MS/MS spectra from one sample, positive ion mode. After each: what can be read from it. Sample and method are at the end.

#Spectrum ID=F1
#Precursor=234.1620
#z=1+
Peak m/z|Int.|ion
81.0702|18|C6H9+
83.0857|39|C6H11+
95.0854|12|C7H11+
97.0647|11|C6H9O+
97.1013|33|C7H13+
100.0758|14|C5H10NO+
107.0855|13|C8H11+
111.0804|12|C7H11O+
114.0911|13|C6H12NO+
121.1010|12|C9H13+
163.1482|36|
181.1587|21|
198.1856|19|C12H24NO+
234.1626|100|C12H25ClNO+ (precursor)
END
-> Tentatively 12-chlorododecanamide, NC(=O)CCCCCCCCCCCCl or a related isomer (C12H24ClNO, [M+H]+). RT 589 s.
Candidates for C12H24ClNO [M+H]+, with the chance of each: 12-chlorododecanamide, NC(=O)CCCCCCCCCCCCl (68%); other (32%)

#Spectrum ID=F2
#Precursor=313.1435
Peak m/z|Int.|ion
91.0543|100|C7H7+
149.0235|47|C8H5O3+
END
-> [M+H]+ of C19H20O4; probably Benzyl butyl phthalate, CCCCOC(=O)c1ccccc1C(=O)OCc1ccccc1 or a near isomer. Likely class: Benzene and substituted derivatives. RT 632 s.
Candidates for C19H20O4 [M+H]+, with the chance of each: Benzyl butyl phthalate, CCCCOC(=O)c1ccccc1C(=O)OCc1ccccc1 (86%); other (14%)

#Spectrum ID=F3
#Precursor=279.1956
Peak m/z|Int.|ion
131.0856|3|
145.1013|18|C11H13+
159.1170|16|C12H15+
191.1068|10|C12H15O2+
201.0464|6|
201.1640|16|C15H21+
205.1224|7|C13H17O2+
219.0572|100|
219.1743|4|C15H23O+
247.1695|69|C16H23O2+
END
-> The ion is C17H27O3+. RT 621 s.

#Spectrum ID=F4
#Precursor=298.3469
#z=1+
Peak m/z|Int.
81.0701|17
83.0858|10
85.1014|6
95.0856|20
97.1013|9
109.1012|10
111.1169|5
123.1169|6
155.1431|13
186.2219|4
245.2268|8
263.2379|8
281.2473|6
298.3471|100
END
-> Tentative composition C20H44N+. RT 632 s.

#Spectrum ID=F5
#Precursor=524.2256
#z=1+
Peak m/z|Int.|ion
97.1010|3|C7H13+
100.8794|3|
104.1068|3|C5H14NO+
123.1171|3|C9H15+
167.0705|3|C9H11O3+
173.1321|3|C13H17+
184.0730|4|C10H11NNaO+
215.1425|3|C15H19O+
256.0194|3|
271.0454|50|C11H11O8+
462.2256|42|C26H33NNaO5+
480.2342|4|
483.2296|4|
524.2252|100|C27H35NNaO8+ (precursor)
END
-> Tentative composition C27H35NNaO8+. RT 621 s.

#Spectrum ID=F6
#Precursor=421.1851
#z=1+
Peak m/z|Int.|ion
95.0857|11|C7H11+
119.0859|11|C9H11+
171.1170|12|C13H15+
173.0971|11|C12H13O+
199.1117|18|C14H15O+
251.1064|11|
283.1327|14|C18H19O3+
297.1481|11|C19H21O3+
329.1386|14|C19H21O5+
343.1538|21|C20H23O5+
343.1907|13|C21H27O4+
361.1643|13|C20H25O6+
385.2014|13|
421.1837|100|C22H29O8+ (precursor)
END
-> Ion C22H29O8+, likely [M+H]+ of C22H28O8; structure open. RT 490 s.
Candidates for C22H28O8 [M+H]+, with the chance of each: COC1=C(OC)C(=O)C2(C)C(C1)CC1OC(=O)CC3C(CO)=C(OC)C(=O)C2C13C (15%); other (85%)

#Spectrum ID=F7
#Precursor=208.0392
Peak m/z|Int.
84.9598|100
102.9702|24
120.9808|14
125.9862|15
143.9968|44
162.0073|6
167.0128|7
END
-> Probably not a sample metabolite as such: calcium adduct ion, CaC7H10N3O2+. RT 511 s.

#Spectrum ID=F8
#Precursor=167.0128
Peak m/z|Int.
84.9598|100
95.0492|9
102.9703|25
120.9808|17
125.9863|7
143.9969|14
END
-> Reads as inorganic or metal-containing ion. RT 587 s.

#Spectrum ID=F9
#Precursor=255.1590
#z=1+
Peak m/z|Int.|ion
95.0491|6|C6H7O+
95.0855|6|C7H11+
109.1013|17|C8H13+
135.0805|5|C9H11O+
137.0959|7|C9H13O+
139.0753|11|C8H11O2+
141.0004|17|
149.1325|13|C11H17+
151.1481|10|C11H19+
158.0270|16|
167.1431|8|C11H19O+
195.1380|100|C12H19O2+
214.0899|9|
255.1594|9|C14H23O4+ (precursor)
END
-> Ion C14H23O4+, likely [M+H]+ of C14H22O4; structure open. RT 512 s.

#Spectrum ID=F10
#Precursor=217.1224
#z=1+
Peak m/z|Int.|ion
105.0700|2|C8H9+
119.0857|1|C9H11+
143.0859|1|C11H11+
147.0808|1|C10H11O+
157.0411|5|
157.1013|3|C12H13+
161.0963|3|C11H13O+
171.1169|2|C13H15+
173.1328|1|C13H17+
175.1118|3|C12H15O+
189.1272|2|C13H17O+
199.1118|2|C14H15O+
202.0990|2|C13H14O2+•
217.1225|100|C14H17O2+ (precursor)
END
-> The ion is C14H17O2+. RT 606 s.

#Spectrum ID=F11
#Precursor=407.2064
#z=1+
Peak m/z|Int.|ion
107.0855|74|C8H11+
157.1016|83|C12H13+
227.1068|74|C15H15O2+
255.1392|74|
269.1181|82|
269.1538|90|C18H21O2+
283.1334|81|
283.1702|86|C19H23O2+
297.1487|83|C19H21O3+
311.1633|74|
329.1760|79|C20H25O4+
375.1815|78|C21H27O6+
389.1987|73|
407.2086|100|C22H31O7+ (precursor)
END
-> Ion C22H31O7+, likely [M+H]+ of C22H30O7; structure open. RT 489 s.

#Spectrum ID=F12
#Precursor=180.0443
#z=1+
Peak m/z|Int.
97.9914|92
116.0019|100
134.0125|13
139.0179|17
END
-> Probably not a sample metabolite as such: calcium adduct ion, CaC6H10N3O+. RT 526 s.

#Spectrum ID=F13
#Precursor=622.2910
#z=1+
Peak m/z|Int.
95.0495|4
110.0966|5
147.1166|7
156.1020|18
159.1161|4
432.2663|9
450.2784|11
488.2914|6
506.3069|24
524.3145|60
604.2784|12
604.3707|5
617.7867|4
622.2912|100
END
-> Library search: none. No formula scored well. Precursor loses H3PO4 to 524.3145. By mass alone: 156.1020 C8H14NO2+, 147.1166 C11H15+, 110.0966 C7H12N+, 95.0495 C6H7O+. RT 612 s.

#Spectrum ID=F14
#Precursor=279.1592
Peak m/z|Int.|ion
149.0235|100|C8H5O3+
219.0573|34|
END
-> [M+H]+ of C16H22O4; probably Dibutyl phthalate, CCCCOC(=O)c1ccccc1C(=O)OCCCC or a near isomer. Likely class: Benzene and substituted derivatives. RT 634 s.
Candidates for C16H22O4 [M+H]+, with the chance of each: Dibutyl phthalate, CCCCOC(=O)c1ccccc1C(=O)OCCCC (81%); Diisobutyl phthalate, CC(C)COC(=O)c1ccccc1C(=O)OCC(C)C (6%); other (13%)

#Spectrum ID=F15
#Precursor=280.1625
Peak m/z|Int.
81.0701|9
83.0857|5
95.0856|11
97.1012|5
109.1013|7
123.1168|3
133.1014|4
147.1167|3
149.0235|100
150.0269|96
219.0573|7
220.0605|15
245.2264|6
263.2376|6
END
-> Ion C16H23O4+, likely [M+H]+ of C16H22O4; structure open. Likely class: Benzene and substituted derivatives. The selected precursor is its M+1 isotope peak. RT 636 s.

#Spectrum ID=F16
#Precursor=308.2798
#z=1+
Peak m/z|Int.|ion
83.0858|3|
85.1013|27|C6H13+
89.0598|100|
107.0702|7|C4H11O3+
133.0860|31|
151.0966|74|C6H15O4+
229.2167|4|
267.1958|3|
291.2537|19|C16H35O4+
END
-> Tentatively 2-[2-(2-decoxyethoxy)ethoxy]ethanol, CCCCCCCCCCOCCOCCOCCO or a related isomer (C16H34O4, [M+NH4]+). Likely class: Organooxygen compounds. RT 624 s.
Candidates for C16H34O4 [M+NH4]+, with the chance of each: 2-[2-(2-decoxyethoxy)ethoxy]ethanol, CCCCCCCCCCOCCOCCOCCO (56%); 2-[2-[2-(8-methylnonoxy)ethoxy]ethoxy]ethanol, CC(C)CCCCCCCOCCOCCOCCO (11%); other (33%)

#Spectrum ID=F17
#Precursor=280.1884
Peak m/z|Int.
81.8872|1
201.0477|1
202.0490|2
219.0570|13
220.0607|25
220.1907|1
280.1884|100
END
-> The ion is C14H27NNaO3+. This ion alone may not settle the call. RT 547 s.

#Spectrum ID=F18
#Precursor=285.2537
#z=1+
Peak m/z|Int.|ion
85.0649|4|
88.1122|14|C5H14N+
170.1540|64|C10H20NO+
197.1651|4|C11H21N2O+
198.1489|100|C11H20NO2+
285.2538|19|C16H33N2O2+ (precursor)
END
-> [M+H]+ of C16H32N2O2; best candidate, uncertain: N,N'-dipentylhexanediamide, CCCCCNC(=O)CCCCC(=O)NCCCCC. Likely class: Fatty Acyls. RT 495 s.
Candidates for C16H32N2O2 [M+H]+, with the chance of each: N,N'-dipentylhexanediamide, CCCCCNC(=O)CCCCC(=O)NCCCCC (59%); N,N'-bis(3-methylbutyl)hexanediamide, CC(C)CCNC(=O)CCCCC(=O)NCCC(C)C (6%); other (35%)

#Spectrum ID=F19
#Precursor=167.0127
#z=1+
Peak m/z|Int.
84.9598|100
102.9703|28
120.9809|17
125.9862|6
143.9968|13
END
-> Reads as inorganic or metal-containing ion. RT 522 s.

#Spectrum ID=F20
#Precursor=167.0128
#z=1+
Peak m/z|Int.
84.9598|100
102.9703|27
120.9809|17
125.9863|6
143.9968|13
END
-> Reads as inorganic or metal-containing ion. RT 566 s.

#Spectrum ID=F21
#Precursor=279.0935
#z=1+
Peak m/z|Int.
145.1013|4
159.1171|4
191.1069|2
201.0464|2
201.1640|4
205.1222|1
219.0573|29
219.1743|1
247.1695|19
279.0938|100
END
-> The ion is C18H16OP+. RT 621 s.

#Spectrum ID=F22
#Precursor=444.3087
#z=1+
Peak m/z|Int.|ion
83.0857|18|C6H11+
89.0597|20|C4H9O2+
98.9841|9|H4O4P+
101.0961|31|C6H13O+
121.0647|19|C8H9O+
133.0860|14|C6H13O3+
143.0105|13|C2H8O5P+
165.0909|12|C10H13O2+
199.0731|100|C6H16O5P+
222.0405|11|
299.1622|83|C12H28O6P+
315.1808|32|
399.2501|37|C18H40O7P+
426.2287|8|
END
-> Tentative composition C20H47NO7P+. A better scan would help confirm this. RT 627 s.

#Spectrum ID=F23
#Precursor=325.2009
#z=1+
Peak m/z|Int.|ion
95.0855|4|C7H11+
111.0441|5|C6H7O2+
115.0391|4|
125.0961|5|C8H13O+
153.0547|11|C8H9O3+
181.0497|6|C9H9O4+
191.1068|7|C12H15O2+
209.1173|100|C12H17O3+
219.1012|3|
237.1122|84|C13H17O4+
269.1384|17|C14H21O5+
293.1756|7|C17H25O4+
END
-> Ion C18H29O5+, likely [M+H]+ of C18H28O5; structure open. RT 606 s.

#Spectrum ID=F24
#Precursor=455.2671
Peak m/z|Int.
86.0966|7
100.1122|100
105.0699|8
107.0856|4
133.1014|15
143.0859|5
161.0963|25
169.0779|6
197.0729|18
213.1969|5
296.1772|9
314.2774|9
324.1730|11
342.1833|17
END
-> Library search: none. No formula scored well. By mass alone: 143.0859 C11H11+, 133.1014 C10H13+, 105.0699 C8H9+, 100.1122 C6H14N+, 86.0966 C5H12N+. RT 613 s.

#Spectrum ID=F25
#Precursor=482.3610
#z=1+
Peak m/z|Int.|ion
86.0966|12|C5H12N+
104.1071|100|C5H14NO+
124.9999|7|C2H6O4P+
184.0735|14|C5H15NO4P+
482.3610|18|C24H53NO6P+ (precursor)
END
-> Likely the lipid LPC O-16:0 (C24H52NO6P, [M+H]+). RT 624 s.

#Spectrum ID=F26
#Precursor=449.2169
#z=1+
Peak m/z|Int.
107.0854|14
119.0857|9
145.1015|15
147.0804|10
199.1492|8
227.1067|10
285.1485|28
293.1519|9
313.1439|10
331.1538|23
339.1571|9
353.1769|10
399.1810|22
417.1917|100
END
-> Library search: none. No formula scored well. Precursor loses CH4O to 417.1917. By mass alone: 145.1015 C11H13+, 119.0857 C9H11+, 107.0854 C8H11+. RT 565 s.

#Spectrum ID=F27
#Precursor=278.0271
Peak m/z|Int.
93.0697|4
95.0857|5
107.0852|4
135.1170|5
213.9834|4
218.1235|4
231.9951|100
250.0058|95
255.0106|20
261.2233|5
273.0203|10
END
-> Reads as metal adduct ion. RT 504 s.

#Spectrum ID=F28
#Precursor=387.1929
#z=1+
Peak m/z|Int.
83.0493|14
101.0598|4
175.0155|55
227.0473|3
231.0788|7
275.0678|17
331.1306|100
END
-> Tentative composition C21H27N2O5+. RT 574 s.

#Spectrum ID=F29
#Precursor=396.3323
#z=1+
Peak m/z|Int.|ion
85.1013|21|C6H13+
89.0598|100|C4H9O2+
130.0857|3|
133.0860|54|C6H13O3+
141.1637|3|
151.0970|5|C6H15O4+
177.1126|10|C8H17O4+
229.2160|6|
239.1489|24|C10H23O6+
273.2435|3|
355.1891|5|
379.3063|27|C20H43O6+
END
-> Tentatively 2-[2-[2-[2-(2-decoxyethoxy)ethoxy]ethoxy]ethoxy]ethanol, CCCCCCCCCCOCCOCCOCCOCCOCCO or a related isomer (C20H42O6, [M+NH4]+). Likely class: Organooxygen compounds. RT 623 s.
Candidates for C20H42O6 [M+NH4]+, with the chance of each: 2-[2-[2-[2-(2-decoxyethoxy)ethoxy]ethoxy]ethoxy]ethanol, CCCCCCCCCCOCCOCCOCCOCCOCCO (51%); CCCCC(C)CCCCOCCOCCOCCOCCOCCO (6%); CCCCCCC(C)CCOCCOCCOCCOCCOCCO (5%); CC(C)CCCCCCCOCCOCCOCCOCCOCCO (4%); CCCCCC(C)CCCOCCOCCOCCOCCOCCO (4%); other (30%)

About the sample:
Source given for the study: environmental samples
Instrument: Q Exactive
Study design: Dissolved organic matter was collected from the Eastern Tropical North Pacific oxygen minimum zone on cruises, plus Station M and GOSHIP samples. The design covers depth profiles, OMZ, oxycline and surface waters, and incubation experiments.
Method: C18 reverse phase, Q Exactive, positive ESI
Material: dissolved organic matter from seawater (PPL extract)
Extract: solid phase extraction (PPL), methanol
Title: Lab ETNP 2017 and 2018
MassIVE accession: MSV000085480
